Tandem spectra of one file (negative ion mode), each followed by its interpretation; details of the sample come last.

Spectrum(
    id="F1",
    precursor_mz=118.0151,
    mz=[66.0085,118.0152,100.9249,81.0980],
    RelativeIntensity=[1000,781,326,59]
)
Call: Tentative composition C3H4NO4-. This scan alone may not settle the call. The spectrum may be mixed. It comes off at 8.6 min. CE 30.

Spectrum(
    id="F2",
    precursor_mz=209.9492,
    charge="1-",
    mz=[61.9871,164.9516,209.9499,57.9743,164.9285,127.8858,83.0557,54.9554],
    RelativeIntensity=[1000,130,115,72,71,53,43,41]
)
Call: Reads as inorganic or metal-containing ion. This scan alone may not settle the call. Estimated probability 0.78. It comes off at 8.6 min. CE 30.

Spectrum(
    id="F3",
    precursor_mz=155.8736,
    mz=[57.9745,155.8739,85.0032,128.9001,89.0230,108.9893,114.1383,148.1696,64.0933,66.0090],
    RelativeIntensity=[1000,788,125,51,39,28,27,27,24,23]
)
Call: Reads as inorganic or metal-containing ion. Estimated probability 0.80. It comes off at 8.5 min. CE 30.

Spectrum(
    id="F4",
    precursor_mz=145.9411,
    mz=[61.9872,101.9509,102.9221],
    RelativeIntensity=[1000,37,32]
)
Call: Reads as inorganic or metal-containing ion. Estimated probability 0.80. The spectrum may be mixed. It comes off at 8.5 min. CE 30.

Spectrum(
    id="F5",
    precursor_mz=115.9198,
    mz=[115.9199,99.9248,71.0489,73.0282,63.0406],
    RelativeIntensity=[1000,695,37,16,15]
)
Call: Reads as inorganic or metal-containing ion. This scan alone may not settle the call. Estimated probability 0.78. It comes off at 8.6 min. CE 30.

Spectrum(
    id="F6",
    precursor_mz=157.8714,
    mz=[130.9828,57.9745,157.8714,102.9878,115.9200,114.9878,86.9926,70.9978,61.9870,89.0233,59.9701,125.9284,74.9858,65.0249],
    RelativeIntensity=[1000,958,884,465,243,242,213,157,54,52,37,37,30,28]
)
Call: Reads as inorganic or metal-containing ion. Estimated probability 0.80. It comes off at 8.5 min. CE 30.

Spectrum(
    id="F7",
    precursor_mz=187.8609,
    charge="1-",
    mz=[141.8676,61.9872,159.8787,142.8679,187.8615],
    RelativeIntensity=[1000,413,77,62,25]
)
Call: Reads as inorganic or metal-containing ion. This scan alone may not settle the call. Estimated probability 0.78. It comes off at 8.5 min. CE 30.

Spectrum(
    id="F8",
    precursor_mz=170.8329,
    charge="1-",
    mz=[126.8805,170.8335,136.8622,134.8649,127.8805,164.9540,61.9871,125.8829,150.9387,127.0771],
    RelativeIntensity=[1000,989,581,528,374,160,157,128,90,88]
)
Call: Reads as inorganic or metal-containing ion. Estimated probability 0.80. The spectrum may be mixed. It comes off at 8.5 min. CE 30.

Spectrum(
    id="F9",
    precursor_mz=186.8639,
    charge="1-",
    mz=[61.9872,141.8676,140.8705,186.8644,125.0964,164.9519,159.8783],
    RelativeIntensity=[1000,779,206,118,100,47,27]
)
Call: Reads as inorganic or metal-containing ion. Estimated probability 0.80. It comes off at 8.5 min. CE 30.

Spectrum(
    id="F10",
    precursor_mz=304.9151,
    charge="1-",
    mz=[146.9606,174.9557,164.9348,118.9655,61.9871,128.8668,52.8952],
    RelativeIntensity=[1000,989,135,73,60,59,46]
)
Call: Reads as inorganic or metal-containing ion. Estimated probability 0.80. It comes off at 8.6 min. CE 30.

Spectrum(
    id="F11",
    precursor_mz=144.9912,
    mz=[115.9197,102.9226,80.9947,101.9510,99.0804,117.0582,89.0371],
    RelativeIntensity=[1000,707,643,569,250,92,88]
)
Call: Reads as inorganic or metal-containing ion. Estimated probability 0.80. It comes off at 8.5 min. CE 30.

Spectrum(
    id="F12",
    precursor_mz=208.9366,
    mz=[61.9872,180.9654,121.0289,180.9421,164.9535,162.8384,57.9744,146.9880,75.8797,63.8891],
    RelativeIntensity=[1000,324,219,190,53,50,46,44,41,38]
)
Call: Reads as inorganic or metal-containing ion. Estimated probability 0.80. It comes off at 8.6 min. CE 30.

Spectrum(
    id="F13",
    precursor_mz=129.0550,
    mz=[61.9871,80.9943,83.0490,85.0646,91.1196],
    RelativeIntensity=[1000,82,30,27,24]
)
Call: Tentative composition C6H9O3-. Much of the strong signal is not assigned to this ion. It comes off at 8.5 min. CE 30.

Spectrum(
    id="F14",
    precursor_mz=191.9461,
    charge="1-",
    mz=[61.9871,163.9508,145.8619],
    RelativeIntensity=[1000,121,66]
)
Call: Reads as inorganic or metal-containing ion. Estimated probability 0.80. It comes off at 8.5 min. CE 30.

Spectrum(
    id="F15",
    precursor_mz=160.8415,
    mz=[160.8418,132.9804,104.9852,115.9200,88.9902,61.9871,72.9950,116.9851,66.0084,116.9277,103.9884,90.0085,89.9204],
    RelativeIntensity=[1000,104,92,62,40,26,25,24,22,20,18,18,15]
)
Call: Reads as inorganic or metal-containing ion. Estimated probability 0.80. It comes off at 8.5 min. CE 30.

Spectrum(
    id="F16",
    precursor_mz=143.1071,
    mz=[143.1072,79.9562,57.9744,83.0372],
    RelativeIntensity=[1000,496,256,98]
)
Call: Reads as inorganic or metal-containing ion. This scan alone may not settle the call. Estimated probability 0.78. It comes off at 8.6 min. CE 30.

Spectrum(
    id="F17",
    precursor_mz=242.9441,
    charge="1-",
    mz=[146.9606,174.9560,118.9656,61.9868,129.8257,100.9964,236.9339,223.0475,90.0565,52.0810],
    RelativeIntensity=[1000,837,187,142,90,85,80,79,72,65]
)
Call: Reads as inorganic or metal-containing ion. This scan alone may not settle the call. Estimated probability 0.78. It comes off at 8.5 min. CE 30.

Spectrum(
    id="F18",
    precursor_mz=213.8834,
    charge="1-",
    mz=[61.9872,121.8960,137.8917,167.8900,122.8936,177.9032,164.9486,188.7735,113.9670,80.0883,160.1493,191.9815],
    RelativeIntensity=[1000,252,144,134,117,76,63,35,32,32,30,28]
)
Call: Reads as inorganic or metal-containing ion. Estimated probability 0.80. It comes off at 8.5 min. CE 30.

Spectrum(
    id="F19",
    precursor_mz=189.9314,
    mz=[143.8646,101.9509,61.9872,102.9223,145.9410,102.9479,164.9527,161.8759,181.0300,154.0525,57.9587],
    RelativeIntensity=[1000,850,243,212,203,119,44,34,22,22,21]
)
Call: Reads as inorganic or metal-containing ion. Estimated probability 0.80. The spectrum may be mixed. It comes off at 8.5 min. CE 30.

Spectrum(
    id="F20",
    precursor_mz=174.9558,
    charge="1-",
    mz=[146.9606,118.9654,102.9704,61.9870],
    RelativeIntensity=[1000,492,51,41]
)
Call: Reads as inorganic or metal-containing ion. Estimated probability 0.80. It comes off at 8.6 min. CE 30.

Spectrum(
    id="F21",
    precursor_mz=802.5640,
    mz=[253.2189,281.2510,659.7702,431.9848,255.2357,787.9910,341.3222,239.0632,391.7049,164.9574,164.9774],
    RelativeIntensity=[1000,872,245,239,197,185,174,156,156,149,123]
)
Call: Ion C43H81NO10P-, likely [M+HCOO]- of C42H80NO8P; structure open. This scan alone may not settle the call. Estimated probability 0.74. It comes off at 8.5 min. CE 30.
Fragment ions: m/z 253.2189 C16H29O2-; m/z 281.2510 C18H33O2-; m/z 341.3222 C25H41-

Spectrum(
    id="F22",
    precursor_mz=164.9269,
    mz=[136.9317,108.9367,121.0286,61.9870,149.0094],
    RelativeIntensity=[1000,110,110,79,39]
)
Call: Reads as inorganic or metal-containing ion. Estimated probability 0.80. It comes off at 8.5 min. CE 30.

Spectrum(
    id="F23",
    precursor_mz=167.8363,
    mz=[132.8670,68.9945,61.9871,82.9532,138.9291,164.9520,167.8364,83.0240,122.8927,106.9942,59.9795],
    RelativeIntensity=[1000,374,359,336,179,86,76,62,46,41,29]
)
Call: Reads as inorganic or metal-containing ion. Estimated probability 0.80. It comes off at 8.5 min. CE 30.

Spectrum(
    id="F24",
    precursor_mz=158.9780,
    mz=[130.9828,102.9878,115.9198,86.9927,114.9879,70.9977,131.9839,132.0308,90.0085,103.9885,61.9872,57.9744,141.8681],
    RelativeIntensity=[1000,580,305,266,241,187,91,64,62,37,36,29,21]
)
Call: Neutral losses: CO to 130.9828, CO2 to 114.9879. Formula: undetermined. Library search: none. It comes off at 8.5 min. CE 30.

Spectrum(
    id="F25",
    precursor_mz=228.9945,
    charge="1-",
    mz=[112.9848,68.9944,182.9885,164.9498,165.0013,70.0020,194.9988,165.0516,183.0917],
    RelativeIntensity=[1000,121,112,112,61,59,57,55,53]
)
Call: Ion formula C4H3F6O4-; adduct and structure open. This scan alone may not settle the call. It comes off at 8.5 min. CE 30.

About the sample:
Source: Homo sapiens
Mass spectrometer: Thermo Q Exactive Orbitrap
Preparation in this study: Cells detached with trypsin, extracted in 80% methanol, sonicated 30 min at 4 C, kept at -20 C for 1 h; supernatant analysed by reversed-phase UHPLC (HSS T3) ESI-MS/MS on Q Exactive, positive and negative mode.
Sample: strain: T24 bladder cancer cell line; material: cultured cells; method: negative mode, reversed phase; time: 24 h; treatment: Hypoxia plus glucose restriction
Study: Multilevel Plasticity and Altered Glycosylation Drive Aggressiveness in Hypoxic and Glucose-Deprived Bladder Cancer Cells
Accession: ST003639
